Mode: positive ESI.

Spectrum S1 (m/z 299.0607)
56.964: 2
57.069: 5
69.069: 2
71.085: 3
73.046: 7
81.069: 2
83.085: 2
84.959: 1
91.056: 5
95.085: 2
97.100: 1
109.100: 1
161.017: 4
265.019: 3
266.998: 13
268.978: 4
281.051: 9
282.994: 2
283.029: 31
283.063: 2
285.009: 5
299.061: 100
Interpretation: Fragments with one fitting formula: 95.085 C7H11+, 81.069 C6H9+, 71.085 C5H11+, 69.069 C5H9+, 57.069 C4H9+. No confident formula. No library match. RT 4.5 min.

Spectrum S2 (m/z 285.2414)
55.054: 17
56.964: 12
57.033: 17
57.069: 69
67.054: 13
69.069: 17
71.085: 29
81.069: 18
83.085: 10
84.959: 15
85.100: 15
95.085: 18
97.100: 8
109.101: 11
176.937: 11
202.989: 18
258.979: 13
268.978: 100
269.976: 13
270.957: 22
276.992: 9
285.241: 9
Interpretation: Ion formula C17H33O3+; adduct and structure open. Confidence 0.99. RT 4.5 min.
Peak assignments: 55.054: C4H7+; 57.033: C3H5O+; 57.069: C4H9+; 67.054: C5H7+; 69.069: C5H9+; 71.085: C5H11+; 81.069: C6H9+; 83.085: C6H11+; 85.100: C6H13+; 95.085: C7H11+ loss of C10H22O3; 97.100: C7H13+ loss of C10H20O3; 109.101: C8H13+ loss of C9H20O3; 285.241: C17H33O3+ (precursor)

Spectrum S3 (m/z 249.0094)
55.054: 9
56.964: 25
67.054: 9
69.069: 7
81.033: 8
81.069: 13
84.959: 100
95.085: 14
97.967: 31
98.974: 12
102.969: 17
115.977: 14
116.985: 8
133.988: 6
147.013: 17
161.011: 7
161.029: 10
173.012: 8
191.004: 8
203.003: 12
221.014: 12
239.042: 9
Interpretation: Neutral losses: CO to 221.014, CH2O2 to 203.003. No confident formula. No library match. RT 4.5 min.

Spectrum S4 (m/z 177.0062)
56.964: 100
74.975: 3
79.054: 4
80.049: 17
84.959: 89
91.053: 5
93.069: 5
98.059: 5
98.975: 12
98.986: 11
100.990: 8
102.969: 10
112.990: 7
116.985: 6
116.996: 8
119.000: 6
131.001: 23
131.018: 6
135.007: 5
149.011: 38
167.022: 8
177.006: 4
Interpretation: Reads as calcium adduct ion (CaC4H9O5+). Confidence 0.90. RT 4.5 min.

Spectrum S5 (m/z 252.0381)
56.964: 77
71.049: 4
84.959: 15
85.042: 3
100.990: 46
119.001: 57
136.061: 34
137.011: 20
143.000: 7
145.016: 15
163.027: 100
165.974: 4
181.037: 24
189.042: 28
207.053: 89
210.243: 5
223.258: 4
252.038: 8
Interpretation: Reads as calcium adduct ion (CaC6H14NO7+). Confidence 0.68. RT 4.5 min.

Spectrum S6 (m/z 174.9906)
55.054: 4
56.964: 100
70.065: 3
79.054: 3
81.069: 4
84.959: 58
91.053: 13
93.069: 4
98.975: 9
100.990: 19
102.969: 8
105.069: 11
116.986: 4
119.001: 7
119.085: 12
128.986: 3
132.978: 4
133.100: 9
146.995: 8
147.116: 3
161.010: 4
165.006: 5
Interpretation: Neutral losses: C2H2O3 to 100.990. No confident formula. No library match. RT 4.5 min.

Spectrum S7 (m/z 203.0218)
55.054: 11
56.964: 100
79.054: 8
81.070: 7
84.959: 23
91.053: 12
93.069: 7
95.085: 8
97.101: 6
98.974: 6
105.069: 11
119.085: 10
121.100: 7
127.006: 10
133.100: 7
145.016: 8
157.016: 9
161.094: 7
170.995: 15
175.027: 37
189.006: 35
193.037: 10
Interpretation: Reads as calcium adduct ion (CaC6H11O5+). Confidence 0.62. RT 4.5 min.

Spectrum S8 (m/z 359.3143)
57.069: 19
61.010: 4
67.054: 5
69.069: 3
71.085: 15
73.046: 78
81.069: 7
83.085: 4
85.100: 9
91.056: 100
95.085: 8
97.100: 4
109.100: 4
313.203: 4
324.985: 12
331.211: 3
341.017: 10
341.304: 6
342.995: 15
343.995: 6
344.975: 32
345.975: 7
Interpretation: Ion formula C21H43O4+; adduct and structure open. Much of the strong signal is not assigned to this ion. RT 4.5 min.

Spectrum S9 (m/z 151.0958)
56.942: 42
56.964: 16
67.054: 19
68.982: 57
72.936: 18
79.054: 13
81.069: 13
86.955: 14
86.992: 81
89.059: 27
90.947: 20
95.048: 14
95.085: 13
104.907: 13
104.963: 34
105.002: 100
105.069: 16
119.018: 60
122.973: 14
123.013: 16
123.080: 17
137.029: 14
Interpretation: C6H15O4+; most likely C6H14O4 as [M+H]+. No structure assigned. Much of the strong signal is not assigned to this ion. RT 4.5 min.

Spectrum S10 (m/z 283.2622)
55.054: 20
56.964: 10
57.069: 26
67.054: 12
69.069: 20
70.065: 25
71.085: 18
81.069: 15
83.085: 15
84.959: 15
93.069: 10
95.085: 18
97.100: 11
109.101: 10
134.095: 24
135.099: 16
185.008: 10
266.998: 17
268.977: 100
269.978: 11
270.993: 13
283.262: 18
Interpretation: Fragments with one fitting formula: 109.101 C8H13+, 97.100 C7H13+, 95.085 C7H11+, 83.085 C6H11+, 81.069 C6H9+, 71.085 C5H11+, 70.065 C4H8N+, 69.069 C5H9+, 67.054 C5H7+, 57.069 C4H9+, 55.054 C4H7+. Possible markers: 70.065 (proline immonium). No confident formula. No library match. RT 4.5 min.

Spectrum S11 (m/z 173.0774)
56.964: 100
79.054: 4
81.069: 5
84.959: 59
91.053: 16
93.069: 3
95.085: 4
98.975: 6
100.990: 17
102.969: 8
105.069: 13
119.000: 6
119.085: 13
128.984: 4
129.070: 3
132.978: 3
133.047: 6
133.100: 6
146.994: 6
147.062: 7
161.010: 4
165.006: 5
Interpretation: Tentative composition C6H14NaO4+. Another ion of the same compound would help confirm this. Much of the strong signal is not assigned to this ion. RT 4.5 min.

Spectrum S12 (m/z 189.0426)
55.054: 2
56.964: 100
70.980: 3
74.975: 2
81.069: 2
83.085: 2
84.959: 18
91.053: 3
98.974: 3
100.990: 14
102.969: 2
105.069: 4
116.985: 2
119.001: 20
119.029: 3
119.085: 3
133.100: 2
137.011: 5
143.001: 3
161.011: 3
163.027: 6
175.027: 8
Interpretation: Reads as calcium adduct ion (CaC6H13O4+). Confidence 0.64. RT 4.5 min.

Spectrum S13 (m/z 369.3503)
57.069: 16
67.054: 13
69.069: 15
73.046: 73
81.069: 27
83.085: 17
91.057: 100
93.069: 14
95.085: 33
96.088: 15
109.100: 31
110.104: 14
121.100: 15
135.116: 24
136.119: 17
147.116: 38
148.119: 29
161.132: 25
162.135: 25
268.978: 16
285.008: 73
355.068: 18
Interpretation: Ion formula C27H45+; adduct and structure open. This scan alone may not settle the call. Much of the strong signal is not assigned to this ion. RT 4.5 min.

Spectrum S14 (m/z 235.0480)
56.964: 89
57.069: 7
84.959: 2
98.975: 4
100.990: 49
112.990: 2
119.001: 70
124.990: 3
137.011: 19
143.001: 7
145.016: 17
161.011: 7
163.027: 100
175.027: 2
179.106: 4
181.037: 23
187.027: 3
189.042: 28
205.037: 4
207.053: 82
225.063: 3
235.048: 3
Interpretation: Reads as calcium adduct ion (CaC7H15O6+). Confidence 0.70. RT 4.5 min.

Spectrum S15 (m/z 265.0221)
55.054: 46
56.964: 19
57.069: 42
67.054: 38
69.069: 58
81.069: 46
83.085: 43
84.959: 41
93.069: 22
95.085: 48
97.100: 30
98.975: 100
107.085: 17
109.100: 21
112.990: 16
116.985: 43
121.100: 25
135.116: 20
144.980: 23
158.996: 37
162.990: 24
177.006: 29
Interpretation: Neutral losses: C6H12O6 to 84.959. Fragments with one fitting formula: 57.069 C4H9+, 55.054 C4H7+. No confident formula. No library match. RT 4.4 min.

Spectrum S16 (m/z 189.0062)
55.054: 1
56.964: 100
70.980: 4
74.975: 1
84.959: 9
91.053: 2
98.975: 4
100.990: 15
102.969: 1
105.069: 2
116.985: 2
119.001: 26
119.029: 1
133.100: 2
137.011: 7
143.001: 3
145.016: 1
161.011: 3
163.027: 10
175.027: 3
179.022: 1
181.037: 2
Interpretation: Reads as calcium adduct ion (CaC5H9O5+). Confidence 0.97. RT 4.5 min.

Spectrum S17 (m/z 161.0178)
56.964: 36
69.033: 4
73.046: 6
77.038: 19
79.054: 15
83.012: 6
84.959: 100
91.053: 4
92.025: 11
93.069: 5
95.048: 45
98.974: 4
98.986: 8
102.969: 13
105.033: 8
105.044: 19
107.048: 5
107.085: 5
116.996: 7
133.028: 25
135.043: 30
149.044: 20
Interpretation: Reads as inorganic or metal-containing ion. This scan alone may not settle the call. Confidence 0.78. RT 4.4 min.

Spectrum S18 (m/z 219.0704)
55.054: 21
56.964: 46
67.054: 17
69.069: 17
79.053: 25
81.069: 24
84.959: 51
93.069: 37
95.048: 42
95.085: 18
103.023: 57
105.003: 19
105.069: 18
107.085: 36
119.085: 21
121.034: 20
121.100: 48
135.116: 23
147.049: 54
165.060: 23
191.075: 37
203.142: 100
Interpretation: Neutral losses: CO to 191.075. No confident formula. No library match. RT 4.5 min.

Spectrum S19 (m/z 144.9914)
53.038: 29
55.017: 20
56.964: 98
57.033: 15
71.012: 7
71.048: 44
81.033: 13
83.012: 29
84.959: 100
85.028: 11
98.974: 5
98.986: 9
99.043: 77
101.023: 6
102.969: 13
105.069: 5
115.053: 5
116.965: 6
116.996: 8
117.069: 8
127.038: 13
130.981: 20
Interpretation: Fragments with one fitting formula: 83.012 C4H3O2+, 71.012 C3H3O2+. No confident formula. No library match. RT 4.5 min.

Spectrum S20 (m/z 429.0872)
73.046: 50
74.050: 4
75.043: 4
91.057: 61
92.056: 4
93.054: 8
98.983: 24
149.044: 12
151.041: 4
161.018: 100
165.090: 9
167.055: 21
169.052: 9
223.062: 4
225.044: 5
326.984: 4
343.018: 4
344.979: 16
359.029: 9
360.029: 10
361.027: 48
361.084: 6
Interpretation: Reads as siloxane background ion. This scan alone may not settle the call. Confidence 0.93. RT 4.5 min.

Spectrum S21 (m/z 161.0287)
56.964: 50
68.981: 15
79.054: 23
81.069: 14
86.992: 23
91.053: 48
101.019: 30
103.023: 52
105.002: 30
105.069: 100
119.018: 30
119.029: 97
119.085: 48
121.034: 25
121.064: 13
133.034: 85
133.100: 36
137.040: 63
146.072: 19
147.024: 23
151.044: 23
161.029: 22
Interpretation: Neutral losses: CO to 133.034, C2H2O to 119.018. No confident formula. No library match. RT 4.6 min.

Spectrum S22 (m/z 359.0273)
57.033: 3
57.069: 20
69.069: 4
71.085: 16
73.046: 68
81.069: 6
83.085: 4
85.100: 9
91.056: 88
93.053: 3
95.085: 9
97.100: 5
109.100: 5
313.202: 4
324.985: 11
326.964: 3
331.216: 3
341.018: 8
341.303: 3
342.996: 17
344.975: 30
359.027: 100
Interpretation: Fragments with one fitting formula: 109.100 C8H13+, 95.085 C7H11+, 85.100 C6H13+, 81.069 C6H9+, 71.085 C5H11+, 57.069 C4H9+. No confident formula. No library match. RT 4.5 min.

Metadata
Source: Homo sapiens
Acquired on: Orbitrap Fusion Lumos
Extract: cold ethanol protein precipitation
Material: plasma (NIST RM 8231 suite)
Method: C18 HSS T3, positive mode
Group: suite 1 material B
Study: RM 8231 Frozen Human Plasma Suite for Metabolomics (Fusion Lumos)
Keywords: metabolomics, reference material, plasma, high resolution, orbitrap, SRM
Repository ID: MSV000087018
